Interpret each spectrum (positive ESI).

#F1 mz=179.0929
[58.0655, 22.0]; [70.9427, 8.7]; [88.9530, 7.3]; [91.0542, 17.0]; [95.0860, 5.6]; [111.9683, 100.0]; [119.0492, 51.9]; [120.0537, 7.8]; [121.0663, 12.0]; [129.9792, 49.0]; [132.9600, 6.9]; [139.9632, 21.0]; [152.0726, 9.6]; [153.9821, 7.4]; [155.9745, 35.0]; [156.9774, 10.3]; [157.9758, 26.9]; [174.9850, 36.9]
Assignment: Best ion formula, uncertain: C8H11N4O+. This scan alone may not settle the call. Much of the strong signal is not assigned to this ion. RT = 4 s

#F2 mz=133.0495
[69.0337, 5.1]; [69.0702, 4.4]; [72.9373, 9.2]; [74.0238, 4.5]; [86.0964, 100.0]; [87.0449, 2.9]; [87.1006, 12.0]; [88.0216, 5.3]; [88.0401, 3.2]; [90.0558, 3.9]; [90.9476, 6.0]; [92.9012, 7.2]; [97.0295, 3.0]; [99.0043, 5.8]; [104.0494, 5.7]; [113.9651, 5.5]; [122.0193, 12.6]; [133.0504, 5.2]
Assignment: No annotation. RT = 75 s

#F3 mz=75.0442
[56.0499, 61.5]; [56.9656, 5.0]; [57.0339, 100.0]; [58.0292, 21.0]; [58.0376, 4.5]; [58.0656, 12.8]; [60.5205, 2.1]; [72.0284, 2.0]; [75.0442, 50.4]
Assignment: Ion C3H7O2+, likely [M+H]+ of C3H6O2; structure open. RT = 28 s.
Peaks:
75.0442 precursor
57.0339 C3H5O+ (H2O lost)
Ranked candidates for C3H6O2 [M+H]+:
24% Hydroxyacetone, CC(=O)CO
10% propionate, CCC(=O)O
7% Reuterin, O=CCCO
4% oxido(propylidene)oxidanium, CCC=[O+][O-]
55% something else

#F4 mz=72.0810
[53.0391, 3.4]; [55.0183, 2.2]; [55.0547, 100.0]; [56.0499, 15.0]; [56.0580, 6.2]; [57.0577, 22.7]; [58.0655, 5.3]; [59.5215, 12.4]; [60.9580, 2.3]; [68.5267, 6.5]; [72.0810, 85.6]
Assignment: Ion C4H10N+, likely [M+H]+ of C4H9N; structure open. RT = 45 s.
Peaks:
72.0810 precursor
58.0655 C3H8N+ (CH2 lost)
56.0499 C3H6N+ (CH4 lost)
55.0547 C4H7+ (NH3 lost)

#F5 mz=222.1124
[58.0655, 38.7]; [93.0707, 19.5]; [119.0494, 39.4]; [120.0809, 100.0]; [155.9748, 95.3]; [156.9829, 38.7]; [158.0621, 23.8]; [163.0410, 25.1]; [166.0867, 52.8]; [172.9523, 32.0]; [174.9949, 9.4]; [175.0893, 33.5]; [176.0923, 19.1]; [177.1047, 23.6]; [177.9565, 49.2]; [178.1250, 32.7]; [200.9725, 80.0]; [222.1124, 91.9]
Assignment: Ion C12H16NO3+, likely [M+H]+ of C12H15NO3; structure open. Much of the strong signal is not assigned to this ion. RT = 64 s

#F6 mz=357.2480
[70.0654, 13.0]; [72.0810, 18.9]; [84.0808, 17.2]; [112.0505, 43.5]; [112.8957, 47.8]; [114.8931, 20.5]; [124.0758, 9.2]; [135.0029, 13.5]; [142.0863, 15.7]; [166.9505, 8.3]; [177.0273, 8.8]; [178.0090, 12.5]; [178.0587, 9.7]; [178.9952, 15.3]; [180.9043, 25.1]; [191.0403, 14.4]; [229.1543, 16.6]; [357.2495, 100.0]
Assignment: Best ion formula, uncertain: C17H33N4O4+. This spectrum alone may not be enough to confirm it. RT = 22 s

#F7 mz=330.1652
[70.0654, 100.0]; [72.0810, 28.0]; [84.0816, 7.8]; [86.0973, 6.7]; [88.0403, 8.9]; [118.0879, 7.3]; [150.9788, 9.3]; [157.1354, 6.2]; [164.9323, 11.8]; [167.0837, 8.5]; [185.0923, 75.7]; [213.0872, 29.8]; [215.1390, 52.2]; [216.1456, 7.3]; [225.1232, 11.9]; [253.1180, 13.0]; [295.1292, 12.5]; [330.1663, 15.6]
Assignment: Tentatively Asp-Pro-Val, CC(C)C(NC(=O)C1CCCN1C(=O)C(N)CC(=O)O)C(=O)O or a related isomer (C14H23N3O6, [M+H]+). Likely class: Carboxylic acids and derivatives. RT = 38 s.
Peaks:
330.1663 precursor
295.1292 C14H19N2O5+ (H2O + NH3 lost)
253.1180 C12H17N2O4+ (C2H7NO2 lost)
225.1232 C11H17N2O3+
215.1390 C10H19N2O3+
213.0872 C9H13N2O4+
185.0923 C8H13N2O3+
88.0403 C3H6NO2+
86.0973 C5H12N+
84.0816 C5H10N+
72.0810 C4H10N+
70.0654 C4H8N+
Ranked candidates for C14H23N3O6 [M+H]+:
66% Asp-Pro-Val, CC(C)C(NC(=O)C1CCCN1C(=O)C(N)CC(=O)O)C(=O)O
34% something else

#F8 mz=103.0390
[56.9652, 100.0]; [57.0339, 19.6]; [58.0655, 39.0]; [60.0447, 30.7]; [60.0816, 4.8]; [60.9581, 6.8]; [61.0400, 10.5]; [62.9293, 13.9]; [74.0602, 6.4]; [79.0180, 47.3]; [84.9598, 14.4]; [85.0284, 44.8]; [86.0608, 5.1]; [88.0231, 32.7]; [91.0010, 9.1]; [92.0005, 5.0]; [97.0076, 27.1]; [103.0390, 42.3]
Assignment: Ion C4H7O3+, likely [M+H]+ of C4H6O3; structure open. Much of the strong signal is not assigned to this ion. RT = 8 s

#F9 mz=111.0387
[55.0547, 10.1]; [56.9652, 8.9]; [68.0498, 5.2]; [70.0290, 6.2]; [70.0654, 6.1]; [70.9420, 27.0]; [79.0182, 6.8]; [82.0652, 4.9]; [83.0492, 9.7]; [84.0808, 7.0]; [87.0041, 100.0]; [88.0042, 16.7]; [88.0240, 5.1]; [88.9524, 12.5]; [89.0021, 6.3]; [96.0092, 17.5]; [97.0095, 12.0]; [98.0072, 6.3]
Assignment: Unknown. RT = 53 s

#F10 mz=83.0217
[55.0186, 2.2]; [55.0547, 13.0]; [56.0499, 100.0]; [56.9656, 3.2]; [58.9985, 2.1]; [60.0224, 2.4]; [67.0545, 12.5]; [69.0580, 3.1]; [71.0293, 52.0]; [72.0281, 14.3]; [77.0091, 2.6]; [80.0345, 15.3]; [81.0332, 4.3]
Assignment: Best ion formula, uncertain: CH4N2NaO+. This spectrum alone may not be enough to confirm it. Much of the strong signal is not assigned to this ion. RT = 25 s

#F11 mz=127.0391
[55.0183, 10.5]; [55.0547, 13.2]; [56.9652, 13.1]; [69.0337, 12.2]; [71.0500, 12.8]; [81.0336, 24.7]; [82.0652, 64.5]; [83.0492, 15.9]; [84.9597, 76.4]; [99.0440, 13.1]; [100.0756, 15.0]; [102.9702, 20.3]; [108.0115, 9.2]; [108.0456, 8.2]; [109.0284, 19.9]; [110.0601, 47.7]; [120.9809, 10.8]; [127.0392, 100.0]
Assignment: Best ion formula, uncertain: C6H7O3+. This scan alone may not settle the call. RT = 46 s

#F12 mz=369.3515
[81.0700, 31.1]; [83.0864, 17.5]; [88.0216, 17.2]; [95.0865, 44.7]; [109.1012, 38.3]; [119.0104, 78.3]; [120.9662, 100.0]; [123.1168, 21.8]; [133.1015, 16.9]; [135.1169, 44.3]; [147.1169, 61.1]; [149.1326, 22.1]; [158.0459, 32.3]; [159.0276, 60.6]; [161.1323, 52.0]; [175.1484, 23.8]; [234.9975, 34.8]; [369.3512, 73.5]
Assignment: Composition C27H45+; not identified further. Likely class: Steroids and steroid derivatives. RT = 42 s.
Peaks:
369.3512 precursor
175.1484 C13H19+
161.1323 C12H17+
149.1326 C11H17+
147.1169 C11H15+
135.1169 C10H15+
133.1015 C10H13+
123.1168 C9H15+
109.1012 C8H13+
95.0865 C7H11+
83.0864 C6H11+
81.0700 C6H9+
Ranked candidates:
11% Cholesterol, CC(C)CCCC(C)C1CCC2C3CC=C4CC(O)CCC4(C)C3CCC12C as [M+H-H2O]+
6% 5-beta-cholestan-3-beta,6-beta-diol, CC(C)CCCC(C)C1CCC2C3CC(O)C4CC(O)CCC4(C)C3CCC12C as [M+H-2H2O]+
6% CC(C)CCCC(C)C1CCC2C3CCC4CC(O)CC(O)C4(C)C3CCC12C as [M+H-2H2O]+
4% 5alpha-Hydroxycholesterol, CC(C)CCCC(C)C1CCC2C3CCC4(O)CC(O)CCC4(C)C3CCC12C as [M+H-2H2O]+
4% 5alpha-cholestane-5,6beta-diol, CC(C)CCCC(C)C1CCC2C3CC(O)C4(O)CCCCC4(C)C3CCC12C as [M+H-2H2O]+
69% something else

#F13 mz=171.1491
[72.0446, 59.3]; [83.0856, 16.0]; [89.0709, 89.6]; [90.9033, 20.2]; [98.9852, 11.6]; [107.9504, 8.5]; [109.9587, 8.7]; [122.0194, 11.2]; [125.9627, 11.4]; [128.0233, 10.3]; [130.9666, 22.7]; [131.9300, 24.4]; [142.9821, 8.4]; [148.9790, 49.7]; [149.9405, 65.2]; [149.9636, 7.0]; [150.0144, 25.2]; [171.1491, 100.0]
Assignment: Composition C9H19N2O+; not identified further. This scan alone may not settle the call. RT = 62 s

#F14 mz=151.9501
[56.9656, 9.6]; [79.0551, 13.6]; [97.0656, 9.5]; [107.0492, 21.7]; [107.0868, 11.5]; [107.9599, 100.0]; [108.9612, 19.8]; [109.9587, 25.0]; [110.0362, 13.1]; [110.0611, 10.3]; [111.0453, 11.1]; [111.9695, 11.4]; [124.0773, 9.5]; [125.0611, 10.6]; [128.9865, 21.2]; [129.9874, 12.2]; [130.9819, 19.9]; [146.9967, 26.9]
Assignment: Reads as inorganic or metal-containing ion. This scan alone may not settle the call. RT = 57 s

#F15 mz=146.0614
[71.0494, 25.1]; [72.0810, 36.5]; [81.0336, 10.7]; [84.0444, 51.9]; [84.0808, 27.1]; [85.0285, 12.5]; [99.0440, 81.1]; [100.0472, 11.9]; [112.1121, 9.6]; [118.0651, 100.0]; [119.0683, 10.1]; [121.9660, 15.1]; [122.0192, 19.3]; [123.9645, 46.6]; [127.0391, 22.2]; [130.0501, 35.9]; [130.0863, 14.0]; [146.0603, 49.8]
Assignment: Small ions: 118.0651 C8H8N+, 84.0808 C5H10N+, 72.0810 C4H10N+. Commonly read as 84.0808 (lysine or pipecolate immonium), though other structures fit. RT = 65 s

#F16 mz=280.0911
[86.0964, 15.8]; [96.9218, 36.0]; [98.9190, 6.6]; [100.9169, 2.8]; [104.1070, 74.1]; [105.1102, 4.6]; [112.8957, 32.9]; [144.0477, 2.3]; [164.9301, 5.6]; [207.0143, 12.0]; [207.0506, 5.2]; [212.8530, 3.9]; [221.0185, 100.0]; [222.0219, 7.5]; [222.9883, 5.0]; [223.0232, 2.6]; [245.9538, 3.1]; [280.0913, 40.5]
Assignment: Neutral losses: C3H9N to 221.0185. Small ions: 86.0964 C5H12N+. Commonly read as 86.0964 (leucine or isoleucine immonium), though other structures fit. RT = 19 s

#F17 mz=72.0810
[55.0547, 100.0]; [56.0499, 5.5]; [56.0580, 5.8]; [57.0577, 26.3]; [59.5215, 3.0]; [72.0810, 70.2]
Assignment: Best ion formula, uncertain: C4H10N+. Possibly formed in the source. RT = 22 s.
Peaks:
72.0810 precursor
56.0499 C3H6N+ (CH4 lost)
55.0547 C4H7+ (NH3 lost)

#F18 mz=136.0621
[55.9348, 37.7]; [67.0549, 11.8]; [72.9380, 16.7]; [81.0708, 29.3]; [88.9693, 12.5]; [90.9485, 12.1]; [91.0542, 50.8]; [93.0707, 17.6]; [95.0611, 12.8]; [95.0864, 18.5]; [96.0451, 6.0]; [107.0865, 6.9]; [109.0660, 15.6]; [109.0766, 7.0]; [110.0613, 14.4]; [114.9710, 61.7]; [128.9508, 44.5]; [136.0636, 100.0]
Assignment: Best ion formula, uncertain: C5H6N5+. This spectrum alone may not be enough to confirm it. Much of the strong signal is not assigned to this ion. RT = 9 s

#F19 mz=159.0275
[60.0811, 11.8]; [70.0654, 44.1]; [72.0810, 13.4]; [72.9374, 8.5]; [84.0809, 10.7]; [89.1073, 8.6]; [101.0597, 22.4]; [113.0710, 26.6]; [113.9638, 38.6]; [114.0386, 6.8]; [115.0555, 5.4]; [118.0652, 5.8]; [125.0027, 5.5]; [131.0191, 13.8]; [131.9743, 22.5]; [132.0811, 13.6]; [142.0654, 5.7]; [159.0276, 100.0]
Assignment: Best ion formula, uncertain: C5H4N4NaO+. This ion alone may not settle the call. Much of the strong signal is not assigned to this ion. RT = 26 s

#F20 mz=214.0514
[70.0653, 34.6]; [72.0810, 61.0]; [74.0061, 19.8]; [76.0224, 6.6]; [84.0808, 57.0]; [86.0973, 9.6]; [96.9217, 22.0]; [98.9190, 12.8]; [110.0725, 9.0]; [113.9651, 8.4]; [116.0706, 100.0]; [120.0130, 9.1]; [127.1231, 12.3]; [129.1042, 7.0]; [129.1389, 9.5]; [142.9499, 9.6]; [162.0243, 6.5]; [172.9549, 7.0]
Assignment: Small ions: 116.0706 C5H10NO2+, 84.0808 C5H10N+. Commonly read as 84.0808 (lysine or pipecolate immonium), though other structures fit. RT = 32 s

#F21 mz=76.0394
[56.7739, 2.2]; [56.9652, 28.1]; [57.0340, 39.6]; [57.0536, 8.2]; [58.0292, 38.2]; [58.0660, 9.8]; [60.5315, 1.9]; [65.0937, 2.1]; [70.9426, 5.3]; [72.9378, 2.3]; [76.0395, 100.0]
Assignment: Composition C2H6NO2+; not identified further. RT = 56 s

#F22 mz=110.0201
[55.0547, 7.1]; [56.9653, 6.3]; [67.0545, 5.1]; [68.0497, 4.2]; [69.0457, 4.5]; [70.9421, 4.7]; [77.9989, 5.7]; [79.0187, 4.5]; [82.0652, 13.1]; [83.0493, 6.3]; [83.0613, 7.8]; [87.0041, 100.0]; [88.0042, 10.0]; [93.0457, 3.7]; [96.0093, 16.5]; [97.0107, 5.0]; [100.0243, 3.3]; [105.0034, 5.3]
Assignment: Probably not a sample metabolite as such: magnesium adduct ion, MgC2H4N3O+. RT = 31 s

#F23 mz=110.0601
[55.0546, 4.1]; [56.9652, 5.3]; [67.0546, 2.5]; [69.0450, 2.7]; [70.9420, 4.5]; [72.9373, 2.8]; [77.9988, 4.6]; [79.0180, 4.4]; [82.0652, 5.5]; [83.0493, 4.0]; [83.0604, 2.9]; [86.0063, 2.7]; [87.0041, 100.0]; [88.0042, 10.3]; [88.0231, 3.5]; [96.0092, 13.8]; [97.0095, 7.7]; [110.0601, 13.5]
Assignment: Composition C6H8NO+; not identified further. This scan alone may not settle the call. Much of the strong signal is not assigned to this ion. RT = 59 s

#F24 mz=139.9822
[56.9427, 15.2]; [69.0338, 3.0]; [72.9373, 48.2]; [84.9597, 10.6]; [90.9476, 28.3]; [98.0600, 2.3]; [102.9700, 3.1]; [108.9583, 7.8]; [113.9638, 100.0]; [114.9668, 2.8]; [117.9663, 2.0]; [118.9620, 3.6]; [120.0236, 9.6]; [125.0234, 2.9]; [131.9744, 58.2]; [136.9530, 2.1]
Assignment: Reads as inorganic or metal-containing ion. RT = 78 s

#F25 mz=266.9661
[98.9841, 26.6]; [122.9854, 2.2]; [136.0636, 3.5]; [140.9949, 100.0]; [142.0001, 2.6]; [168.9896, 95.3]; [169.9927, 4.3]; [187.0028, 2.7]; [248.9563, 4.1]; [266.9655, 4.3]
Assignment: Likely 2,3-Bisphosphoglyceric acid, O=C(O)C(COP(=O)(O)O)OP(=O)(O)O (C3H8O10P2, [M+H]+). Likely class: Organic phosphonic acids and derivatives. RT = 51 s.
Peaks:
266.9655 precursor
248.9563 C3H7O9P2+ (H2O lost)
168.9896 C3H6O6P+ (H3PO4 lost)
140.9949 C2H6O5P+
98.9841 H4O4P+
Ranked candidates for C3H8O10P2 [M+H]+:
77% 2,3-Bisphosphoglyceric acid, O=C(O)C(COP(=O)(O)O)OP(=O)(O)O
9% 1,3-Bisphosphoglyceric acid, O=C(OP(=O)(O)O)C(O)COP(=O)(O)O
3% (1,2-dihydroxy-3-oxo-3-phosphonooxypropyl)phosphonic acid, O=C(OP(=O)(O)O)C(O)C(O)P(=O)(O)O
11% something else

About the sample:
Organism or sample type: Mus musculus
MS platform: Q-Exactive
Preparation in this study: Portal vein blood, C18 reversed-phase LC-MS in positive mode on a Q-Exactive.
Method: C18 reversed-phase, positive mode, Q-Exactive
Medium: high-fat diet
Genotype: LDLR knockout
Latitude and longitude as deposited: 32.84 N, 117.26 W
Treatment: air (control)
Material: portal vein blood
Time: 4 weeks
Dataset: Mouse Blood Metabolites
